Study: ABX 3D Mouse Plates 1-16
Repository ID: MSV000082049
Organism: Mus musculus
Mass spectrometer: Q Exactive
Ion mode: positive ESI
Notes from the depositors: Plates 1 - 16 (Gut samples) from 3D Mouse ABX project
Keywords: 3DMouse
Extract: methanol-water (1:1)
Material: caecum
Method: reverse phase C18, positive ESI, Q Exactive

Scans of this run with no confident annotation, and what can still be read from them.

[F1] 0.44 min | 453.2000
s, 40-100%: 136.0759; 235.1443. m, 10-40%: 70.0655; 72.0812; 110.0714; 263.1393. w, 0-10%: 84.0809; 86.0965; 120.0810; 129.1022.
Fragments with one fitting formula: 136.0759 C8H10NO+, 129.1022 C6H13N2O+, 120.0810 C8H10N+, 110.0714 C5H8N3+, 86.0965 C5H12N+, 84.0809 C5H10N+, 72.0812 C4H10N+, 70.0655 C4H8N+. Often a marker: 136.0759 (tyrosine immonium), 110.0714 (histidine immonium); isomers are possible.

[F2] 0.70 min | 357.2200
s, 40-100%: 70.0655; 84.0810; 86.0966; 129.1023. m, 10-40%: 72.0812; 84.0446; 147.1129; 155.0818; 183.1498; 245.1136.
Ranked ion formulas (unconfirmed): C18H33N2O3S+ (score 0.35, explains 80%). Fragments with one fitting formula: 155.0818 C7H11N2O2+, 147.1129 C6H15N2O2+, 129.1023 C6H13N2O+, 86.0966 C5H12N+, 84.0810 C5H10N+, 84.0446 C4H6NO+, 72.0812 C4H10N+, 70.0655 C4H8N+. Often a marker: 86.0966 (leucine or isoleucine immonium), 84.0810 (lysine or pipecolate immonium), 84.0446 (glutamate or glutamine fragment); isomers are possible.

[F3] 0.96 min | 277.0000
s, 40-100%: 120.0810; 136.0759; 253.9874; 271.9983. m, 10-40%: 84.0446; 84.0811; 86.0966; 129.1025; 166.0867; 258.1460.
No annotation.

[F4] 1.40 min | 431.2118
s, 40-100%: 86.0966 [C5H12N+]. m, 10-40%: 70.0656 [C4H8N+]; 72.0811 [C4H10N+]; 84.0811 [C5H10N+]; 129.1022 [C6H13N2O+]; 143.1181 [C7H15N2O+]; 147.1132 [C6H15N2O2+]. w, 0-10%: 84.0446 [C4H6NO+]; 110.0714 [C5H8N3+]; 130.0865 [C6H12NO2+].
Ion formula probably C18H31N4O8+. A better scan would help confirm this. Confidence 0.79.

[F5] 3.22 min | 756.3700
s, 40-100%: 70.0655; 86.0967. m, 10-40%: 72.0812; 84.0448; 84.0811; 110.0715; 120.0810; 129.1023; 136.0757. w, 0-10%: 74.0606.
Ranked ion formulas (unconfirmed): C39H54N3O12+ (score 0.13, explains 92%). Fragments with one fitting formula: 136.0757 C8H10NO+, 129.1023 C6H13N2O+, 120.0810 C8H10N+, 110.0715 C5H8N3+, 86.0967 C5H12N+, 84.0811 C5H10N+, 84.0448 C4H6NO+, 74.0606 C3H8NO+, 72.0812 C4H10N+, 70.0655 C4H8N+. Often a marker: 136.0757 (tyrosine immonium), 120.0810 (phenylalanine immonium), 110.0715 (histidine immonium); isomers are possible.

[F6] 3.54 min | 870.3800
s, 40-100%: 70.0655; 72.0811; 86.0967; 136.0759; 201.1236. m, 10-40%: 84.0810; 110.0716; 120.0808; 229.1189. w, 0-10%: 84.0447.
Fragments with one fitting formula: 136.0759 C8H10NO+, 120.0808 C8H10N+, 110.0716 C5H8N3+, 86.0967 C5H12N+, 84.0810 C5H10N+, 84.0447 C4H6NO+, 72.0811 C4H10N+, 70.0655 C4H8N+. Often a marker: 136.0759 (tyrosine immonium), 120.0808 (phenylalanine immonium), 110.0716 (histidine immonium); isomers are possible.

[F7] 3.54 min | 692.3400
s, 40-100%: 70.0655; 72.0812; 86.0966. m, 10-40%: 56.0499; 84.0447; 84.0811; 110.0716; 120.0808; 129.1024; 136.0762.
Fragments with one fitting formula: 136.0762 C8H10NO+, 129.1024 C6H13N2O+, 120.0808 C8H10N+, 110.0716 C5H8N3+, 86.0966 C5H12N+, 84.0811 C5H10N+, 84.0447 C4H6NO+, 72.0812 C4H10N+, 70.0655 C4H8N+, 56.0499 C3H6N+. Often a marker: 136.0762 (tyrosine immonium), 120.0808 (phenylalanine immonium), 110.0716 (histidine immonium); isomers are possible.

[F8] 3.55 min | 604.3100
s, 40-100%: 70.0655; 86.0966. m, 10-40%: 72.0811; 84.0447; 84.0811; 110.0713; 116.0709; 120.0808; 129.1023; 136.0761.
Fragments with one fitting formula: 136.0761 C8H10NO+, 129.1023 C6H13N2O+, 120.0808 C8H10N+, 116.0709 C5H10NO2+, 110.0713 C5H8N3+, 86.0966 C5H12N+, 84.0811 C5H10N+, 84.0447 C4H6NO+, 72.0811 C4H10N+, 70.0655 C4H8N+. Often a marker: 120.0808 (phenylalanine immonium), 110.0713 (histidine immonium), 86.0966 (leucine or isoleucine immonium); isomers are possible.

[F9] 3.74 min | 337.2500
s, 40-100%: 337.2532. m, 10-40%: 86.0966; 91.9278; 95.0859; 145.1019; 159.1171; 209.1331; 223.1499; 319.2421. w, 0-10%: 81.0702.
Fragments with one fitting formula: 159.1171 C12H15+, 145.1019 C11H13+, 95.0859 C7H11+, 86.0966 C5H12N+, 81.0702 C6H9+. Often a marker: 86.0966 (leucine or isoleucine immonium); isomers are possible.

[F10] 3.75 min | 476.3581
s, 40-100%: 85.0286 [C4H5O2+]; 86.0967 [C5H12N+]; 120.0813 [C8H10N+]; 405.2460; 476.3601 [C25H50NO7+ precursor]. m, 10-40%: 60.0813 [C3H10N+]; 70.0655 [C4H8N+]; 72.0813 [C4H10N+]; 81.0702 [C6H9+]; 116.0710 [C5H10NO2+].
Tentatively the lipid CAR 18:0;O3 (C25H49NO7, [M+H]+). Confidence 0.58.

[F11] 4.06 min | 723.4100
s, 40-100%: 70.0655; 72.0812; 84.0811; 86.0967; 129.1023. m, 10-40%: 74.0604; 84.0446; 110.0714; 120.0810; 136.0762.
Fragments with one fitting formula: 136.0762 C8H10NO+, 129.1023 C6H13N2O+, 120.0810 C8H10N+, 110.0714 C5H8N3+, 86.0967 C5H12N+, 84.0811 C5H10N+, 84.0446 C4H6NO+, 74.0604 C3H8NO+, 72.0812 C4H10N+, 70.0655 C4H8N+. Often a marker: 136.0762 (tyrosine immonium), 120.0810 (phenylalanine immonium), 110.0714 (histidine immonium); isomers are possible.

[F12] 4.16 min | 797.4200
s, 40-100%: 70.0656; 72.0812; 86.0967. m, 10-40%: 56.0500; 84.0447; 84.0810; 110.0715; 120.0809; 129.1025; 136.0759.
Fragments with one fitting formula: 136.0759 C8H10NO+, 129.1025 C6H13N2O+, 120.0809 C8H10N+, 110.0715 C5H8N3+, 86.0967 C5H12N+, 84.0810 C5H10N+, 84.0447 C4H6NO+, 72.0812 C4H10N+, 70.0656 C4H8N+, 56.0500 C3H6N+. Often a marker: 136.0759 (tyrosine immonium), 120.0809 (phenylalanine immonium), 110.0715 (histidine immonium); isomers are possible.

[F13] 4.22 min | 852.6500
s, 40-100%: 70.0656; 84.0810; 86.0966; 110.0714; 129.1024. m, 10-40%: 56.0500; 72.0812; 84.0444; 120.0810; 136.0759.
Fragments with one fitting formula: 136.0759 C8H10NO+, 129.1024 C6H13N2O+, 120.0810 C8H10N+, 110.0714 C5H8N3+, 86.0966 C5H12N+, 84.0810 C5H10N+, 84.0444 C4H6NO+, 72.0812 C4H10N+, 70.0656 C4H8N+, 56.0500 C3H6N+. Often a marker: 136.0759 (tyrosine immonium), 120.0810 (phenylalanine immonium), 110.0714 (histidine immonium); isomers are possible.

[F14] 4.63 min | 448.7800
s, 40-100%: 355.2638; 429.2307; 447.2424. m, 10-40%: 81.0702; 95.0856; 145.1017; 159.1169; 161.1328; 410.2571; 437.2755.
Fragments with one fitting formula: 161.1328 C12H17+, 159.1169 C12H15+, 145.1017 C11H13+, 95.0856 C7H11+, 81.0702 C6H9+.

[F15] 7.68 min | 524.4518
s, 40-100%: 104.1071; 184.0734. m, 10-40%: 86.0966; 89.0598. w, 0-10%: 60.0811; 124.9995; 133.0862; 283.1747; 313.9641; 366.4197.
Fragments with one fitting formula: 104.1071 C5H14NO+, 89.0598 C4H9O2+, 86.0966 C5H12N+. Often a marker: 104.1071 (choline), 89.0598 (polyethylene glycol unit); isomers are possible.

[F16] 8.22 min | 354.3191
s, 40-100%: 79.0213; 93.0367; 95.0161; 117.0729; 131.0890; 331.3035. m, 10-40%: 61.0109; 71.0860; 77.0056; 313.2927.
Fragments with one fitting formula: 71.0860 C5H11+.
